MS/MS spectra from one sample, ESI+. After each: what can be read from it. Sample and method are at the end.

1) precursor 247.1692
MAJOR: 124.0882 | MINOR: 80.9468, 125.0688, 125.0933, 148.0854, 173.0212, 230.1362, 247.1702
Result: Best ion formula, uncertain: C16H23O2+. Estimated probability 0.54. tR 591 s.

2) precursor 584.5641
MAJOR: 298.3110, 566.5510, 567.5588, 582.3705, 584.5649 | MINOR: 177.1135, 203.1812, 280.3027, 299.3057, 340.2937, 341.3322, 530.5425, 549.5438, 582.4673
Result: Mass differences fit H2O to 566.5510. tR 593 s.

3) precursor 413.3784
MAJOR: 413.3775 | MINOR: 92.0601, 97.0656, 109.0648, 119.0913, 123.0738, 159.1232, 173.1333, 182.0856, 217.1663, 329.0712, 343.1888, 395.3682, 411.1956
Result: Best ion formula, uncertain: C29H49O+. tR 594 s.

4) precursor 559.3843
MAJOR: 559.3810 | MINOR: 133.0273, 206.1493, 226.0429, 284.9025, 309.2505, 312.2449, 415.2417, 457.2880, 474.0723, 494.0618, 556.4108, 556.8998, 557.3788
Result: Unassigned. tR 594 s.

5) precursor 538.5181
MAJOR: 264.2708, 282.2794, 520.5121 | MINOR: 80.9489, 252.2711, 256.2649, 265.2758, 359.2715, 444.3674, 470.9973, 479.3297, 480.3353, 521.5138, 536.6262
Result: The ion is C34H68NO3+. tR 595 s.

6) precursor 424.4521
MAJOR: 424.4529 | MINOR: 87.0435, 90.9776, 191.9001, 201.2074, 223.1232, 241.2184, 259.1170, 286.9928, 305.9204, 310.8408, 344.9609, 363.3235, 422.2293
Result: Best ion formula, uncertain: C28H58NO+. A better scan would help confirm this. tR 597 s.

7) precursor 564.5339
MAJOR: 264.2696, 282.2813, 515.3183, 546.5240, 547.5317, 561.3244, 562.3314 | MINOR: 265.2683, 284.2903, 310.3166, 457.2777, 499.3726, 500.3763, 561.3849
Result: Best ion formula, uncertain: C36H70NO3+. Much of the strong signal is not assigned to this ion. tR 597 s.

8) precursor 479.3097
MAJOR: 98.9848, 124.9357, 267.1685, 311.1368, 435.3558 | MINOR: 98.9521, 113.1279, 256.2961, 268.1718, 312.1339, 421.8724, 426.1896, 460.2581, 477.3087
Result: Best ion formula, uncertain: C24H48O7P+. A better scan would help confirm this. tR 598 s.

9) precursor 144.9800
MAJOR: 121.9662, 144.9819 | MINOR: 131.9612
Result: Likely inorganic or metal-containing ion. Estimated probability 0.80. tR 600 s.

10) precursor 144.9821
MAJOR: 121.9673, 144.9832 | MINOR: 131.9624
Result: Likely inorganic or metal-containing ion. Estimated probability 0.80. tR 609 s.

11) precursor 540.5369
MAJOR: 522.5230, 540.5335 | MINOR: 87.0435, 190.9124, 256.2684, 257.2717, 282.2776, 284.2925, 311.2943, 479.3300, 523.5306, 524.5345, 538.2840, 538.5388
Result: Best ion formula, uncertain: C34H70NO3+. tR 611 s.

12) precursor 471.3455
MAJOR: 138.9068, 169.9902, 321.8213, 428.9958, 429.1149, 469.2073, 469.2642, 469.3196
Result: Best ion formula, uncertain: C30H47O4+. A better scan would help confirm this. tR 612 s.

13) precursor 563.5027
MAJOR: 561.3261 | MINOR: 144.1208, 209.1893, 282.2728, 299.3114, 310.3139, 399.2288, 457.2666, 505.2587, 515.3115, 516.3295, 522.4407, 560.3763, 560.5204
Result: The ion is C36H67O4+. A better scan would help confirm this. Much of the strong signal is not assigned to this ion. tR 619 s.

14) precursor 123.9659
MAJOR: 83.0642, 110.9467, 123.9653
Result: Likely inorganic or metal-containing ion. A better scan would help confirm this. Estimated probability 0.68. tR 620 s.

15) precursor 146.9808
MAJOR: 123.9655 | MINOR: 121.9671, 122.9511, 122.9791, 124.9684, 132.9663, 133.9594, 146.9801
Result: Likely inorganic or metal-containing ion. Estimated probability 0.80. tR 624 s.

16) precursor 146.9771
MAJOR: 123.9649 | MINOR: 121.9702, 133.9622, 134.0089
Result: Likely inorganic or metal-containing ion. Estimated probability 0.80. tR 624 s.

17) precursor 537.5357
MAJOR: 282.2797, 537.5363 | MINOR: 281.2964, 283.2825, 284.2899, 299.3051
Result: [M+H]+ of C34H68N2O2; a weak lead is N-[2-(hexadecanoylamino)ethyl]hexadecanamide, CCCCCCCCCCCCCCCC(=O)NCCNC(=O)CCCCCCCCCCCCCCC or something close to it. Class: Fatty Acyls. A better scan would help confirm this. Estimated probability 0.63. tR 627 s.
Ranked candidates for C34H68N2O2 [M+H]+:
- N-[2-(hexadecanoylamino)ethyl]hexadecanamide, CCCCCCCCCCCCCCCC(=O)NCCNC(=O)CCCCCCCCCCCCCCC (63%)
- other (37%)
Annotated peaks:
- 282.2797 C18H36NO+
- 299.3051 C18H39N2O+
- 537.5363 C34H69N2O2+ (precursor)

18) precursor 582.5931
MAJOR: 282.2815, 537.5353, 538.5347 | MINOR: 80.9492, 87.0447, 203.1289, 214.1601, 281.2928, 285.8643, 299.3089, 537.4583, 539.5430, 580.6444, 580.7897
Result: Best ion formula, uncertain: C36H76N3O2+. A better scan would help confirm this. tR 628 s.

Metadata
Organism: Homo sapiens
Instrument: maXis impact HD
Method: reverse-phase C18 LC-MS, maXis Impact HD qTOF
Extract: 90% ethanol-water
Material: stool (fecal swab)
Study: American Gut Phase 1 - Metabolomics
